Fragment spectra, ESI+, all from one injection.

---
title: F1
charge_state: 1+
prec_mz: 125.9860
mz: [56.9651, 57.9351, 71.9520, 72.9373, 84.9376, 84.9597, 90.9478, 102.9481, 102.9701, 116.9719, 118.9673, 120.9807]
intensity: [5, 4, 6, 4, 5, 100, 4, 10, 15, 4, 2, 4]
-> Reads as inorganic or metal-containing ion. Confidence 0.80. It comes off at 4.2 min.

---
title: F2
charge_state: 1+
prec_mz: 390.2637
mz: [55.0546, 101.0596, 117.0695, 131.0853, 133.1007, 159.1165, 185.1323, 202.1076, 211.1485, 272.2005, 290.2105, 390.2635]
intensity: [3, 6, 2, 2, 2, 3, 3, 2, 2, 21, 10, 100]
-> Likely formula C23H35NO4 ([M+H]+, ion C23H36NO4+). This scan alone may not settle the call. Confidence 0.82. It comes off at 4.2 min.

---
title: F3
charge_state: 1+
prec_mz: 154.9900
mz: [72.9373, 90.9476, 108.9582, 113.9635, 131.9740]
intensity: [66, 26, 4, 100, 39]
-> Reads as inorganic or metal-containing ion. Confidence 0.80. It comes off at 4.2 min.

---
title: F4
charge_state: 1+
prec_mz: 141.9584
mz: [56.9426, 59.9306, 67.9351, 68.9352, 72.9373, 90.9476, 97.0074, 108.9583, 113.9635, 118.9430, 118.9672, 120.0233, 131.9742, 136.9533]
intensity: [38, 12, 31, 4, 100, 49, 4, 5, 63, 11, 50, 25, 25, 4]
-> Reads as inorganic or metal-containing ion. Confidence 0.80. It comes off at 4.3 min.

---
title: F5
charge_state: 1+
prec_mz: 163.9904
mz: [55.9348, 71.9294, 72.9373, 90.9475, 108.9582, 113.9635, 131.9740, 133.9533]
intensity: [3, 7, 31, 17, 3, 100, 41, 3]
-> Reads as inorganic or metal-containing ion. Confidence 0.80. It comes off at 4.3 min.

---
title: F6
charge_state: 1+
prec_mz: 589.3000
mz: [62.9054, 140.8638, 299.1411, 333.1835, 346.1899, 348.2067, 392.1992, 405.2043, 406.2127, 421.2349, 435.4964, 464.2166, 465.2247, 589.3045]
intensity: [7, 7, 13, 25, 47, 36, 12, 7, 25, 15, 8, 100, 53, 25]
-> Peaks explained: 464.2166 C26H30N3O5+, 346.1899 C22H24N3O+. Likely formula C33H40N4O6 ([M+H]+, ion C33H41N4O6+). Class: Tetrapyrroles and derivatives. Confidence 0.82. It comes off at 4.4 min.
Possible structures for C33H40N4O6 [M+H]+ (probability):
- 10% CC=C1C(=CC2=NC(=Cc3[nH]c(CC4NC(=O)C(CC)=C4C)c(C)c3CCC(=O)O)C(CCC(=O)O)=C2C)NC(=O)C1C (in silico)
- 90% other

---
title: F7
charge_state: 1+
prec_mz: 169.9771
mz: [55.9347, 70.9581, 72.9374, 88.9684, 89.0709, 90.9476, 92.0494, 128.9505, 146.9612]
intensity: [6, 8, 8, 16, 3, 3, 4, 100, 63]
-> Reads as inorganic or metal-containing ion. Confidence 0.80. It comes off at 4.4 min.

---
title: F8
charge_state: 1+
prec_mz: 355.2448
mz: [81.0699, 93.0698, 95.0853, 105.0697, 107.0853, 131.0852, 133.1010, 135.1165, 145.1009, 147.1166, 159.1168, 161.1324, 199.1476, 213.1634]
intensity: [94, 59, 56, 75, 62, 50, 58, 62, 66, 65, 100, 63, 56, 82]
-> Fragments with one fitting formula: 161.1324 C12H17+, 159.1168 C12H15+, 147.1166 C11H15+, 145.1009 C11H13+, 135.1165 C10H15+, 107.0853 C8H11+, 105.0697 C8H9+, 81.0699 C6H9+. Ranked ion formulas (unconfirmed): C24H35S+ 0.09. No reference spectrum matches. It comes off at 4.4 min.

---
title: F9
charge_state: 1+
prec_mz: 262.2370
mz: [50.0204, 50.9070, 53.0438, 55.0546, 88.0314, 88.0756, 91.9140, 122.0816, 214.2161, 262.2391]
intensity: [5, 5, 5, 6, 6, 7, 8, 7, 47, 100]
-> Fragments with one fitting formula: 122.0816 C4H12NO3+, 88.0756 C4H10NO+, 55.0546 C4H7+. Ranked ion formulas (unconfirmed): C14H32NO3+ 0.55. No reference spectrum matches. It comes off at 4.4 min.

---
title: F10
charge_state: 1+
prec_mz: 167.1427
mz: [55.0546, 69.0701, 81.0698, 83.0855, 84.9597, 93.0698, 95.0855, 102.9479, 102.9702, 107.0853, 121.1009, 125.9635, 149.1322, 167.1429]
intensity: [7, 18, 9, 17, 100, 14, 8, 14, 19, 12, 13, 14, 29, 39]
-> Mass differences fit H2O to 149.1322, C2H6O to 121.1009. Composition C11H19O+; not identified further. It comes off at 4.4 min.

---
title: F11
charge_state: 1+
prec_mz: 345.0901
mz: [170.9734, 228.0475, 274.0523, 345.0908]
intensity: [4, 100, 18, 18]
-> Likely formula C17H16N2O4S ([M+H]+, ion C17H17N2O4S+). This scan alone may not settle the call. Confidence 0.75. It comes off at 4.4 min.

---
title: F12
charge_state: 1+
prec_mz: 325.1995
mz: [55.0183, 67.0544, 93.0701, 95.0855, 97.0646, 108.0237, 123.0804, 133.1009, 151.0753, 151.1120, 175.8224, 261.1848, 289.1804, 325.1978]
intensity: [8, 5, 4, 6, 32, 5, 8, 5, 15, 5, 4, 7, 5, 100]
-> Mass differences fit CH2O2 + H2O to 261.1848. Fragments with one fitting formula: 151.1120 C10H15O+, 133.1009 C10H13+, 123.0804 C8H11O+, 97.0646 C6H9O+, 95.0855 C7H11+, 93.0701 C7H9+, 67.0544 C5H7+, 55.0183 C3H3O+. Ranked ion formulas (unconfirmed): C18H29O5+ 0.61. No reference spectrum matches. It comes off at 4.4 min.

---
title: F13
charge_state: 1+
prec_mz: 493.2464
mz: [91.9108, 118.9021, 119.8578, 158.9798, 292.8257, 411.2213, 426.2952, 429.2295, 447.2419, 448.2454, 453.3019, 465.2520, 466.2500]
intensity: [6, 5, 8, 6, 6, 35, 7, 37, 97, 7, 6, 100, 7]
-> Mass differences fit CO to 465.2520, CH2O2 to 447.2419, CH2O2 + H2O to 429.2295. No formula scored well. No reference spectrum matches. It comes off at 4.5 min.

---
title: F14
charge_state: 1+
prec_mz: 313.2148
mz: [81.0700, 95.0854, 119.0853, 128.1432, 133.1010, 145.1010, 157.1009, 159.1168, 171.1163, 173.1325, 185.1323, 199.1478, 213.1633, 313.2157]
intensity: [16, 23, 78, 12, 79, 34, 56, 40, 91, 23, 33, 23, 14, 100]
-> Fragments: 171.1163 C13H15+, 157.1009 C12H13+, 133.1010 C10H13+, 119.0853 C9H11+. Tentative composition C21H29O2+. Confidence 0.81. It comes off at 4.5 min.

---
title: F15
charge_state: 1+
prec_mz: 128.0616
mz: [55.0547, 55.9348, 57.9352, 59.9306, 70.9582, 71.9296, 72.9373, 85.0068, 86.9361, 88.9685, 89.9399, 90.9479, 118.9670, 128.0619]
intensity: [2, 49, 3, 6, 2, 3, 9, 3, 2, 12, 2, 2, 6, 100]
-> Reads as inorganic or metal-containing ion. This scan alone may not settle the call. Confidence 0.78. It comes off at 4.5 min.

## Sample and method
Organism: Mus musculus
Acquired on: Q Exactive
Preparation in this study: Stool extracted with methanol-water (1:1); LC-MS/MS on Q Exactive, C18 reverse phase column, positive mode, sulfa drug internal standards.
Latitude and longitude as deposited: 42.06 N, 87.67 W
Extract: methanol-water (1:1)
Method: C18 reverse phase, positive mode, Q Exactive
Sleep: ad libitum
Time: necropsy
Treatment: MV
Material: stool
Strain: C57BL/6N
Data set: ONR Primary - Stool
Tags: sleep, GNPS, ONR, Stool, Metabolomics
